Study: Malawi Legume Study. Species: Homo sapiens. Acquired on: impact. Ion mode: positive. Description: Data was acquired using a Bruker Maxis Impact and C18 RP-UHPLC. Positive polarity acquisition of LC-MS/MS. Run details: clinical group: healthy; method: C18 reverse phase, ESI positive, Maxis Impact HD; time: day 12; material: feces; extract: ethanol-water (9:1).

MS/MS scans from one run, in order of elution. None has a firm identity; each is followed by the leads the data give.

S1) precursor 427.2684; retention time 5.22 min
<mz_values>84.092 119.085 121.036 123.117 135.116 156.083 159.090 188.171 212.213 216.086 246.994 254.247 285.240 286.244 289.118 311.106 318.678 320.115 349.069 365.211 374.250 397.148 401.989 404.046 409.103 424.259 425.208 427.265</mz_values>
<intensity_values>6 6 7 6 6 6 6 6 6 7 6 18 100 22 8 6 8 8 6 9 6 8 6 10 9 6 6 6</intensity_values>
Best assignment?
Small ions: 135.116 C10H15+, 123.117 C9H15+, 119.085 C9H11+. Formula: undetermined. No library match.

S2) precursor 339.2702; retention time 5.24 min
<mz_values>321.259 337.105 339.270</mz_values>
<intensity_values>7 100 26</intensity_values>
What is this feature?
Tentative composition C24H35O+. A better scan would help confirm this. Some main peaks are unassigned, so the spectrum may be mixed.

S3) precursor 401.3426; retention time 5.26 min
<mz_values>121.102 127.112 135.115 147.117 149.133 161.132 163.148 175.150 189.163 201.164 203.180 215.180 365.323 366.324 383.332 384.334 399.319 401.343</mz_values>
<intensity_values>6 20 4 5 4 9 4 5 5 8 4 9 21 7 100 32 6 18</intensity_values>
<label>"C9H13+" "C8H15O+" "" "C11H15+" "C11H17+" "C12H17+" "C12H19+" "" "C14H21+" "C15H21+" "C15H23+ (loss of C12H22O2)" "C16H23+ (loss of C11H22O2)" "C27H41+ (loss of 2 H2O)" "" "C27H43O+ (loss of H2O)" "" "" "C27H45O2+ precursor"</label>
Which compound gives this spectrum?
Tentatively 24-oxocholesterol (LMST01010133), CC(C)C(=O)CCC(C)C1CCC2C3CC=C4CC(O)CCC4(C)C3CCC12C or a related isomer (C27H44O2, [M+H]+). Class: Steroids and steroid derivatives. Confidence 0.57.
Structure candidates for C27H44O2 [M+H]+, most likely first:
- 24-oxocholesterol (LMST01010133), CC(C)C(=O)CCC(C)C1CCC2C3CC=C4CC(O)CCC4(C)C3CCC12C: 26%
- other: 74%
